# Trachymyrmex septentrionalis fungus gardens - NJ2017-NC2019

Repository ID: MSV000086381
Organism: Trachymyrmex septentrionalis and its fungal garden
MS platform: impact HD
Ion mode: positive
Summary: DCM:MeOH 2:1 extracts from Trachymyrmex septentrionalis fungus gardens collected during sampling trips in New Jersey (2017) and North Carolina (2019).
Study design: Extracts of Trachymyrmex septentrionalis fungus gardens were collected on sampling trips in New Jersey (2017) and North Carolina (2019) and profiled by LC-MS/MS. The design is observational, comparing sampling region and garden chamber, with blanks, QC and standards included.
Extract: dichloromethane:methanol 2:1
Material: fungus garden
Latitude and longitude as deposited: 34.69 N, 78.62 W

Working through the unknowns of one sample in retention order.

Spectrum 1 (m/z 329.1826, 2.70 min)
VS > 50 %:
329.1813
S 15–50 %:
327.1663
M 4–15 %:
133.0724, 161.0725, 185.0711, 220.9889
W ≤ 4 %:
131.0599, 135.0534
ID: Fragments with one fitting formula: 131.0599 C8H7N2+. Formula candidates: C14H25N4O5+ 0.47. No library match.

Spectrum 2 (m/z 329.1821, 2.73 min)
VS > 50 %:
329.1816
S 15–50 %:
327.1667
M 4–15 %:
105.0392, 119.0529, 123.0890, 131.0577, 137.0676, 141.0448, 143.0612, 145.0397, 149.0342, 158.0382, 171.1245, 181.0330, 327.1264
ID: Fragments with one fitting formula: 171.1245 C7H15N4O+, 149.0342 C7H5N2O2+. No confident formula. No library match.

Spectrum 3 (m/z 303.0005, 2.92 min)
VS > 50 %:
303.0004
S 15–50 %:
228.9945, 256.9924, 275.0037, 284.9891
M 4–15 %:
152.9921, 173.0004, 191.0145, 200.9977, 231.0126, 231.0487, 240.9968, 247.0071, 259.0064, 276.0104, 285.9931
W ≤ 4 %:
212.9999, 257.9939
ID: Probably not a sample metabolite as such: iron adduct ion, FeC13H13NO2S+.

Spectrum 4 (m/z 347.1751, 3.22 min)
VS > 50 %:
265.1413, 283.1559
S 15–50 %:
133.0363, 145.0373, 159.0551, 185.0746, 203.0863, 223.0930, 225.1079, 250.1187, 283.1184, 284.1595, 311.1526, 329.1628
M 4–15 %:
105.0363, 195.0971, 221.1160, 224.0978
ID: Losses from the precursor: H2O to 329.1628, 2 H2O to 311.1526. No confident formula. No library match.

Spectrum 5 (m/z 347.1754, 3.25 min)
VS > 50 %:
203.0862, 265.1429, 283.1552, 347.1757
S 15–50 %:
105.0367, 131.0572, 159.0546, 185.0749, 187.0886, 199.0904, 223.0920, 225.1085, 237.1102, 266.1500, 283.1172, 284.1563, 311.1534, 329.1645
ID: Losses from the precursor: H2O to 329.1645, 2 H2O to 311.1534. No confident formula. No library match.

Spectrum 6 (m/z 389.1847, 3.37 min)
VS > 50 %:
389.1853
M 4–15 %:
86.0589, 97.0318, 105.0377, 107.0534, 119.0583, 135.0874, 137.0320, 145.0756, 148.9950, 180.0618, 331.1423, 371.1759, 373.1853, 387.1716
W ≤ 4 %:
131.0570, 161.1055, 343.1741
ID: Ion formula C22H26N2NaO3+; adduct and structure open. Another ion of the same compound would help confirm this.

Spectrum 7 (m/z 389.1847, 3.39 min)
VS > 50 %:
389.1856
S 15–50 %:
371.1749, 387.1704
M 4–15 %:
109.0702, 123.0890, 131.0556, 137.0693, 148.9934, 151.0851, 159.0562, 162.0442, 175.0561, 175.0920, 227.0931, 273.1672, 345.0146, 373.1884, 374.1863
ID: Ion formula C22H26N2NaO3+; adduct and structure open. Another ion of the same compound would help confirm this.

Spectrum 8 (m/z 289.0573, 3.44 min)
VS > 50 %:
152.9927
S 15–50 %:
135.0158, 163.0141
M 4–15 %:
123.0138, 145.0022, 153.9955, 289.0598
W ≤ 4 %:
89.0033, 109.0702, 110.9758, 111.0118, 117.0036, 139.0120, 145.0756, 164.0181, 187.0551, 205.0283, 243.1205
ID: Formula candidates: C12H9N4O5+ 0.39. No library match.

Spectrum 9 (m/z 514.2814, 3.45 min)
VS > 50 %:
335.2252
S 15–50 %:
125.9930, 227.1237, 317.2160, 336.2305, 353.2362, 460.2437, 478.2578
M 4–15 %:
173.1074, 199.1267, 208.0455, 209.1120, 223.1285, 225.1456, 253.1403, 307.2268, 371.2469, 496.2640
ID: Fragments with one fitting formula: 173.1074 C11H13N2+. No confident formula. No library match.

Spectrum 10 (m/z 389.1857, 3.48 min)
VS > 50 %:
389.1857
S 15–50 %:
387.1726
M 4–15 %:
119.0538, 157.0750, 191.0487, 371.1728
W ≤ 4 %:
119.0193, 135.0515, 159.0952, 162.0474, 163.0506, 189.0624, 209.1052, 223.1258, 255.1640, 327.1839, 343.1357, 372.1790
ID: Ion formula probably C24H25N2O3+. A better scan would help confirm this.

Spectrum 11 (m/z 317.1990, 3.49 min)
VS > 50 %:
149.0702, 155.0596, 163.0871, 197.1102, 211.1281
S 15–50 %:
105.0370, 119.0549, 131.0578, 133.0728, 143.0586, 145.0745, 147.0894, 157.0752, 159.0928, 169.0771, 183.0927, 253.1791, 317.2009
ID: No confident formula. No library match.

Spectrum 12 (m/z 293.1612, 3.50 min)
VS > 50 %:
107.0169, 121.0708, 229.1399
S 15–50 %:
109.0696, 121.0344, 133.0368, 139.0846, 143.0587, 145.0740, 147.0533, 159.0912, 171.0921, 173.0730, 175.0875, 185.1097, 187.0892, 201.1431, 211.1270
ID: Fragments with one fitting formula: 171.0921 C11H11N2+. No confident formula. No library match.

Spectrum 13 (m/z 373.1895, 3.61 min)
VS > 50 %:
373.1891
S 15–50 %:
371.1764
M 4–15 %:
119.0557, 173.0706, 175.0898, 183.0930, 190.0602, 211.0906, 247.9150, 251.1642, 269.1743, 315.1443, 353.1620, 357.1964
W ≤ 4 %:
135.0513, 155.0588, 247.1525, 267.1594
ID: No confident formula. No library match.

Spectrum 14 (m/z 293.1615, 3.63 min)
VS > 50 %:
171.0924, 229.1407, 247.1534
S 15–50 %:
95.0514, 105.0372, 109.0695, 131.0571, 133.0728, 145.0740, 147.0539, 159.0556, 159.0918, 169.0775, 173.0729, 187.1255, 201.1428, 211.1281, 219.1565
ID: Fragments with one fitting formula: 159.0918 C10H11N2+. No confident formula. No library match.

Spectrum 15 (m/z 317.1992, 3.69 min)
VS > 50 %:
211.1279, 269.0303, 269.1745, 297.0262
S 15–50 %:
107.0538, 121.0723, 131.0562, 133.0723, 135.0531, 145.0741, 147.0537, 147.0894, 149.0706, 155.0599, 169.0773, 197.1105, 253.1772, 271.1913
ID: No confident formula. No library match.

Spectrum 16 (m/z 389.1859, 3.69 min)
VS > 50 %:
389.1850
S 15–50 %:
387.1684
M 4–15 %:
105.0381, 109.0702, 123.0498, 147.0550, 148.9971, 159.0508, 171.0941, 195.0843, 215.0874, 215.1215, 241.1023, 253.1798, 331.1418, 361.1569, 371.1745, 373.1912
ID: Ion formula probably C24H25N2O3+. A better scan would help confirm this.

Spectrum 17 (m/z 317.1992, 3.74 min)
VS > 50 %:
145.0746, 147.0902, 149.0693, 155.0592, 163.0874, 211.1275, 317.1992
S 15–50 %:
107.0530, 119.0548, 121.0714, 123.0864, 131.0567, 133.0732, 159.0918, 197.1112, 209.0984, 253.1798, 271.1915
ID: Fragments with one fitting formula: 159.0918 C10H11N2+. No confident formula. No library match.

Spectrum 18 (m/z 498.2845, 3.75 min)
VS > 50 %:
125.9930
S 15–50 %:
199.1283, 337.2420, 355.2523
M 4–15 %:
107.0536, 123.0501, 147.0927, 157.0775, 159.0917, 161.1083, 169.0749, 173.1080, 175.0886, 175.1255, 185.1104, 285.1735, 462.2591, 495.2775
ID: Fragments with one fitting formula: 159.0917 C10H11N2+. No confident formula. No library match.

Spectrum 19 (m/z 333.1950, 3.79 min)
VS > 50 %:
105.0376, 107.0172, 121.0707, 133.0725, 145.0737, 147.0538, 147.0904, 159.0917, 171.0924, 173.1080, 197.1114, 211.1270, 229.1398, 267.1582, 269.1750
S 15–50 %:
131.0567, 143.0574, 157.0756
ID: Fragments with one fitting formula: 159.0917 C10H11N2+, 157.0756 C10H9N2+. No confident formula. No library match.

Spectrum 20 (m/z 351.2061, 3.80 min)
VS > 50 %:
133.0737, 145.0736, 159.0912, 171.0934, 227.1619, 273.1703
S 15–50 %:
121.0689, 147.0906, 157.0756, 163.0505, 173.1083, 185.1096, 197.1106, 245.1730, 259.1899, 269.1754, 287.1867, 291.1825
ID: Fragments with one fitting formula: 159.0912 C10H11N2+, 157.0756 C10H9N2+. No confident formula. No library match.

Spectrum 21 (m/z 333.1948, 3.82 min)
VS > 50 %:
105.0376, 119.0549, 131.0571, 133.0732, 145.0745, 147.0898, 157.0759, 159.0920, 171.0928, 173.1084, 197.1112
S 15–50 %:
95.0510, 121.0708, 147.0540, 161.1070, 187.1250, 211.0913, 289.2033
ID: Losses from the precursor: CO2 to 289.2033. Fragments with one fitting formula: 161.1070 C10H13N2+, 159.0920 C10H11N2+, 157.0759 C10H9N2+. No confident formula. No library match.

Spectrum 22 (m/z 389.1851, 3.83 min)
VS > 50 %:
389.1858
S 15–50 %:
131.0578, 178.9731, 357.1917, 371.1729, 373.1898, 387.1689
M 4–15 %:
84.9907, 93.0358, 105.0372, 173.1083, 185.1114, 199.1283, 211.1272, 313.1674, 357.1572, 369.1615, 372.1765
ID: Ion formula probably C22H26N2NaO3+. Another ion of the same compound would help confirm this.

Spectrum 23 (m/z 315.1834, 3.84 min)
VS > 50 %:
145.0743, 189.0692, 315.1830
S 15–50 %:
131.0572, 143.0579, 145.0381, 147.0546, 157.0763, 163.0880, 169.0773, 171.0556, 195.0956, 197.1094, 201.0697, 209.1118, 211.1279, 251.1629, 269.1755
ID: Fragments with one fitting formula: 157.0763 C10H9N2+. No confident formula. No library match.

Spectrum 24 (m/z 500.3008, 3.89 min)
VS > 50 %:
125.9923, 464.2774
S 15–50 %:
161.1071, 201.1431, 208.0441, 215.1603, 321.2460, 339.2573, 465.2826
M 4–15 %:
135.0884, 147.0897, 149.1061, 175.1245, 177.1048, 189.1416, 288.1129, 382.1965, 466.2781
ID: Fragments with one fitting formula: 161.1071 C10H13N2+. No confident formula. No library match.

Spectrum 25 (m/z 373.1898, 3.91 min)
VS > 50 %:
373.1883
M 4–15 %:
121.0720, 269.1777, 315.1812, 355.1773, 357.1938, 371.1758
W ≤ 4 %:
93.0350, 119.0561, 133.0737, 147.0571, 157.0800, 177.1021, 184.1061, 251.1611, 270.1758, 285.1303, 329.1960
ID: Ion formula probably C22H26N2NaO2+. Another ion of the same compound would help confirm this.
